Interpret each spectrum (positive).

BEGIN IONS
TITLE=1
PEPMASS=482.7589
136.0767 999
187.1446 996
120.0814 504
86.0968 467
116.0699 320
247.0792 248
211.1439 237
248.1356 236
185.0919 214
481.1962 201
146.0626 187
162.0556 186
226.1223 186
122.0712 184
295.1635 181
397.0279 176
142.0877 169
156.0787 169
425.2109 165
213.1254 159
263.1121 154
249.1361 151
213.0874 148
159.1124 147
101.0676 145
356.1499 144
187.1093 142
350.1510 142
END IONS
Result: Fragments with one fitting formula: 136.0767 C8H10NO+, 122.0712 C6H8N3+, 120.0814 C8H10N+, 86.0968 C5H12N+. Retention time: 188 s.

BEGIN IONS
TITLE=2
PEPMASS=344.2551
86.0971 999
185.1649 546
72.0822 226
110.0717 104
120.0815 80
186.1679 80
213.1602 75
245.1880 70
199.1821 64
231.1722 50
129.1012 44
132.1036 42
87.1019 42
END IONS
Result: Tentatively Val-Leu-Ile, CCC(C)C(NC(=O)C(CC(C)C)NC(=O)C(N)C(C)C)C(=O)O or a related isomer (C17H33N3O4, [M+H]+). Class: Polypeptides. Retention time: 192 s.
Chance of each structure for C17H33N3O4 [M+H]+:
- Val-Ile-Ile, CCC(C)C(NC(=O)C(NC(=O)C(N)C(C)C)C(C)CC)C(=O)O, p=0.06
- Val-Ile-Leu, CCC(C)C(NC(=O)C(N)C(C)C)C(=O)NC(CC(C)C)C(=O)O, p=0.04
- Val-Leu-Ile, CCC(C)C(NC(=O)C(CC(C)C)NC(=O)C(N)C(C)C)C(=O)O, p=0.03
- not listed, p=0.87
Peak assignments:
- 86.0971 = C5H12N+
- 110.0717 = C5H8N3+
- 120.0815 = C8H10N+
- 185.1649 = C10H21N2O+
- 199.1821 = C11H23N2O+
- 213.1602 = C11H21N2O2+
- 231.1722 = C11H23N2O3+
- 245.1880 = C12H25N2O3+ loss of C5H9NO

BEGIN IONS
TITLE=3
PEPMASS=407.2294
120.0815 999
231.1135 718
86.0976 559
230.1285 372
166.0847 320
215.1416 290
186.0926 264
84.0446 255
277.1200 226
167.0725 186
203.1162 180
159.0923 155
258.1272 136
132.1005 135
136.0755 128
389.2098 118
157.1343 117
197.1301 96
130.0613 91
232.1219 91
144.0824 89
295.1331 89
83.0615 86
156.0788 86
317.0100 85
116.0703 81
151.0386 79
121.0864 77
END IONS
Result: Ion C20H31N4O5+, likely [M+H]+ of C20H30N4O5; structure open. Class: Polypeptides. Retention time: 192 s.
Chance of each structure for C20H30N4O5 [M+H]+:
- Gln-Phe-Leu, CC(C)CC(NC(=O)C(Cc1ccccc1)NC(=O)C(N)CCC(N)=O)C(=O)O, p=0.10
- Gln-Phe-Ile, CCC(C)C(NC(=O)C(Cc1ccccc1)NC(=O)C(N)CCC(N)=O)C(=O)O, p=0.06
- not listed, p=0.84
Peak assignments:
- 83.0615 = C4H7N2+
- 84.0446 = C4H6NO+
- 86.0976 = C5H12N+
- 116.0703 = C5H10NO2+
- 120.0815 = C8H10N+
- 130.0613 = C4H8N3O2+
- 136.0755 = C8H10NO+
- 157.1343 = C8H17N2O+
- 159.0923 = C10H11N2+
- 186.0926 = C12H12NO+
- 197.1301 = C10H17N2O2+
- 215.1416 = C13H17N3+•
- 230.1285 = C13H16N3O+
- 231.1135 = C13H15N2O2+
- 258.1272 = C16H18O3+•
- 277.1200 = C14H17N2O4+

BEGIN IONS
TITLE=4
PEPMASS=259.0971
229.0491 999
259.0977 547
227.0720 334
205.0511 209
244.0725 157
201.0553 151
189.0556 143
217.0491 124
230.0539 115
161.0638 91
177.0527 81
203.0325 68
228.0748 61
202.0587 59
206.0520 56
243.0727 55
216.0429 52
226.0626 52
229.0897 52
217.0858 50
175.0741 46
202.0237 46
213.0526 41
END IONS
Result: Best ion formula, uncertain: C15H15O4+. The call may need more than this one scan. Retention time: 192 s.

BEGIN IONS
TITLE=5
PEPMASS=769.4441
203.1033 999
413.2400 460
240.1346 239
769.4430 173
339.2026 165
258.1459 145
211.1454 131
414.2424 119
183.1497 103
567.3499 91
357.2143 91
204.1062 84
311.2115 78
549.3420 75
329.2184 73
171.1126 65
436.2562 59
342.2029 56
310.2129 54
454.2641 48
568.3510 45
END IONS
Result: Best ion formula, uncertain: C35H61N8O11+. Retention time: 193 s.
Peak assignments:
- 171.1126 = C8H15N2O2+
- 183.1497 = C10H19N2O+
- 203.1033 = C8H15N2O4+
- 211.1454 = C11H19N2O2+
- 240.1346 = C11H18N3O3+
- 310.2129 = C16H28N3O3+
- 342.2029 = C16H28N3O5+
- 769.4430 = C35H61N8O11+ (precursor)

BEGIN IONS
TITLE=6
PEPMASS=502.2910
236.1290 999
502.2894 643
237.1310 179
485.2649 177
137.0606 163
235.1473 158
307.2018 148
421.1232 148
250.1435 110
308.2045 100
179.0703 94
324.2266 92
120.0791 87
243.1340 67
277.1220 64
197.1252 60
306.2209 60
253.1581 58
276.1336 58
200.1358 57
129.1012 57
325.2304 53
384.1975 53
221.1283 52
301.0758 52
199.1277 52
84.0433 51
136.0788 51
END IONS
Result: Neutral losses: NH3 to 485.2649. Fragments with one fitting formula: 137.0606 C8H9O2+. Retention time: 195 s.

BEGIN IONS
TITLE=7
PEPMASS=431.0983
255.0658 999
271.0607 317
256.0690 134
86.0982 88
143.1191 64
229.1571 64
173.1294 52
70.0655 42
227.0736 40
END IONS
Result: Ion C21H19O10+, likely [M+H]+ of C21H18O10; structure open. Retention time: 197 s.
Peak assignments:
- 255.0658 = C15H11O4+
- 271.0607 = C15H11O5+

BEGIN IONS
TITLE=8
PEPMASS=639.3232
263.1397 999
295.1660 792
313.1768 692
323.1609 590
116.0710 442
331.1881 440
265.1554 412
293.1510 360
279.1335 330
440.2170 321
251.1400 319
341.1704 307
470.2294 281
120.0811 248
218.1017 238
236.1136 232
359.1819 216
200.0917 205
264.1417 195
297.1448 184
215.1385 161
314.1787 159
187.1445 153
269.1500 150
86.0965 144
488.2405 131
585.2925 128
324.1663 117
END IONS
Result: Best ion formula, uncertain: C30H47N4O11+. Retention time: 200 s.
Chance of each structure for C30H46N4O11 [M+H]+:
- CC(C)CC(NC(=O)C(NCC(=O)C(O)C(O)C(O)CO)C(C)O)C(=O)NC(Cc1ccccc1)C(=O)N1CCCC1C(=O)O (in silico), p=0.14
- not listed, p=0.86
Peak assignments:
- 86.0965 = C5H12N+
- 116.0710 = C5H10NO2+
- 120.0811 = C8H10N+
- 187.1445 = C9H19N2O2+
- 200.0917 = C9H14NO4+
- 236.1136 = C9H18NO6+
- 251.1400 = C13H19N2O3+
- 263.1397 = C14H19N2O3+
- 265.1554 = C14H21N2O3+
- 269.1500 = C13H21N2O4+
- 293.1510 = C15H21N2O4+
- 295.1660 = C15H23N2O4+
- 297.1448 = C14H21N2O5+
- 313.1768 = C15H25N2O5+
- 323.1609 = C16H23N2O5+
- 331.1881 = C15H27N2O6+
- 341.1704 = C16H25N2O6+
- 359.1819 = C16H27N2O7+
- 440.2170 = C21H32N2O8+•
- 488.2405 = C25H34N3O7+
- 585.2925 = C30H41N4O8+ loss of 3 H2O

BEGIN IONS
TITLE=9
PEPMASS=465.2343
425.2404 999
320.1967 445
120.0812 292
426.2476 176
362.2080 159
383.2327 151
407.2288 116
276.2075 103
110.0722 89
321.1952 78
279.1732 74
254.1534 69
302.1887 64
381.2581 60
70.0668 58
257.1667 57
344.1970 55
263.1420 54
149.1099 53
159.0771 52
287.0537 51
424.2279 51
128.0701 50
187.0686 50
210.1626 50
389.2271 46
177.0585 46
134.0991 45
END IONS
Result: Ion C22H33N4O7+, likely [M+H]+ of C22H32N4O7; structure open. This scan alone may not settle the call. Retention time: 201 s.
Peak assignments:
- 110.0722 = C5H8N3+
- 120.0812 = C8H10N+
- 159.0771 = C6H11N2O3+
- 257.1667 = C16H21N2O+
- 276.2075 = C16H26N3O+
- 320.1967 = C17H26N3O3+
- 344.1970 = C19H26N3O3+
- 362.2080 = C19H28N3O4+
- 383.2327 = C20H33NO6+•
- 407.2288 = C20H31N4O5+ loss of C2H2O2

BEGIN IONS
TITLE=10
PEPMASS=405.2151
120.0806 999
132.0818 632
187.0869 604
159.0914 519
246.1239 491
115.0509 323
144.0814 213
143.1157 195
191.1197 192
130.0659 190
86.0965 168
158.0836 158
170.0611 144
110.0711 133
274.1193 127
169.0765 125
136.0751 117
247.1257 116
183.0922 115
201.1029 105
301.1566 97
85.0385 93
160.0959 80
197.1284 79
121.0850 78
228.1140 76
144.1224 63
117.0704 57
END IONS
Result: Tentatively CCC(C)C(NC(=O)C(Cc1c[nH]c2ccccc12)NC(=O)C(N)CO)C(=O)O or a related isomer (C20H28N4O5, [M+H]+). Class: Carboxylic acids and derivatives. Retention time: 202 s.
Chance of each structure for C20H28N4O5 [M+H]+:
- CCC(C)C(NC(=O)C(Cc1c[nH]c2ccccc12)NC(=O)C(N)CO)C(=O)O, p=0.18
- CC(C)CC(NC(=O)C(Cc1c[nH]c2ccccc12)NC(=O)C(N)CO)C(=O)O, p=0.10
- not listed, p=0.72
Peak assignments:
- 86.0965 = C5H12N+
- 110.0711 = C5H8N3+
- 115.0509 = C4H7N2O2+
- 117.0704 = C9H9+
- 120.0806 = C8H10N+
- 130.0659 = C9H8N+
- 132.0818 = C9H10N+
- 136.0751 = C6H8N4+•
- 144.0814 = C10H10N+
- 158.0836 = C10H10N2+•
- 159.0914 = C10H11N2+
- 169.0765 = C11H9N2+
- 170.0611 = C11H8NO+
- 183.0922 = C12H11N2+
- 187.0869 = C11H11N2O+
- 197.1284 = C10H17N2O2+
- 201.1029 = C12H13N2O+
- 228.1140 = C13H14N3O+
- 246.1239 = C13H16N3O2+
- 274.1193 = C14H16N3O3+
- 301.1566 = C17H21N2O3+

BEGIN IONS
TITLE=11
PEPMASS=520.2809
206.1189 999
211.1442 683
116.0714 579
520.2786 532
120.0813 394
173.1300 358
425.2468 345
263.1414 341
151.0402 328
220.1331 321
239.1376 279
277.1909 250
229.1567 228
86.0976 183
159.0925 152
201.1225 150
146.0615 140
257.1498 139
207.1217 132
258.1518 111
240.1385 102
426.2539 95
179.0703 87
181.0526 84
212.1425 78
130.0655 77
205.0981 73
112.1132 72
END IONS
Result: Fragments with one fitting formula: 159.0925 C10H11N2+, 130.0655 C9H8N+, 120.0813 C8H10N+, 116.0714 C5H10NO2+, 112.1132 C7H14N+. Retention time: 202 s.

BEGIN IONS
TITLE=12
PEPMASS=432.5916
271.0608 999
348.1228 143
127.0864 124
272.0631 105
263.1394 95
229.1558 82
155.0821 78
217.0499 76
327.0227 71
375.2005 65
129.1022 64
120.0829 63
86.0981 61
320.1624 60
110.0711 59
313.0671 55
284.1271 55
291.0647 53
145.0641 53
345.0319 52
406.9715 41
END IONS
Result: Fragments with one fitting formula: 155.0821 C7H11N2O2+, 110.0711 C5H8N3+. Retention time: 203 s.

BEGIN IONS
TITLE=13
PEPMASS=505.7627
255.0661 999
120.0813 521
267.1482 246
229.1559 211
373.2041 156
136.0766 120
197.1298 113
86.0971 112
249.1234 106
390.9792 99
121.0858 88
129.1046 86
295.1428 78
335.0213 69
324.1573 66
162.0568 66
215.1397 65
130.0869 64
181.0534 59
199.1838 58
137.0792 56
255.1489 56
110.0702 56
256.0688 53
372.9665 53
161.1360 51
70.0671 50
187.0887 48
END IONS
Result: Fragments with one fitting formula: 136.0766 C8H10NO+, 130.0869 C6H12NO2+, 120.0813 C8H10N+, 86.0971 C5H12N+. Retention time: 204 s.

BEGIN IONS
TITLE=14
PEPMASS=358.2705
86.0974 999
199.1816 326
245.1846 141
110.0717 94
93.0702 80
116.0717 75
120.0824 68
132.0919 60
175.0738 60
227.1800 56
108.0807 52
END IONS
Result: Ion C18H36N3O4+, likely [M+H]+ of C18H35N3O4; structure open. Retention time: 207 s.
Chance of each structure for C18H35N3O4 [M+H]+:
- Leu-leu-leu, CC(C)CC(N)C(=O)NC(CC(C)C)C(=O)NC(CC(C)C)C(=O)O, p=0.15
- Ile-Ile-Ile, CCC(C)C(N)C(=O)NC(C(=O)NC(C(=O)O)C(C)CC)C(C)CC, p=0.04
- not listed, p=0.81
Peak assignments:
- 86.0974 = C5H12N+
- 93.0702 = C7H9+
- 108.0807 = C7H10N+
- 110.0717 = C5H8N3+
- 116.0717 = C5H10NO2+
- 199.1816 = C11H23N2O+
- 227.1800 = C17H23+

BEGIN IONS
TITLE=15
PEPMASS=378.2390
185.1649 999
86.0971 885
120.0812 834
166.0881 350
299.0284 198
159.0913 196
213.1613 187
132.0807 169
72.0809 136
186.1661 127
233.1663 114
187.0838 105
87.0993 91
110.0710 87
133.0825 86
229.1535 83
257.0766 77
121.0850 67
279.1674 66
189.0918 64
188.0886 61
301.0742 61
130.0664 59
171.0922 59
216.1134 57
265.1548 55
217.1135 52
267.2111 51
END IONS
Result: Tentatively Val-Ile-Phe, CCC(C)C(NC(=O)C(N)C(C)C)C(=O)NC(Cc1ccccc1)C(=O)O or a related isomer (C20H31N3O4, [M+H]+). Class: Polypeptides. Retention time: 207 s.
Chance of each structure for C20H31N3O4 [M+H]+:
- Val-Leu-Phe, CC(C)CC(NC(=O)C(N)C(C)C)C(=O)NC(Cc1ccccc1)C(=O)O, p=0.19
- Val-Ile-Phe, CCC(C)C(NC(=O)C(N)C(C)C)C(=O)NC(Cc1ccccc1)C(=O)O, p=0.08
- not listed, p=0.73
Peak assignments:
- 72.0809 = C4H10N+
- 86.0971 = C5H12N+
- 110.0710 = C5H8N3+
- 120.0812 = C8H10N+
- 130.0664 = C9H8N+
- 132.0807 = C9H10N+
- 159.0913 = C10H11N2+
- 171.0922 = C11H11N2+
- 185.1649 = C10H21N2O+
- 189.0918 = C12H13O2+
- 213.1613 = C11H21N2O2+
- 216.1134 = C12H14N3O+
- 233.1663 = C14H21N2O+
- 265.1548 = C14H21N2O3+

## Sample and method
Source: Mus musculus
Acquired on: maXis
Sample metadata: time: day 11; extract: 50% methanol; method: C18 reverse phase, positive ESI, Bruker maXis Impact; health: unhealthy (Salmonella infected); treatment: Salmonella infection; sex: male; material: feces
Study: SEED - Mouse Fecal Samples
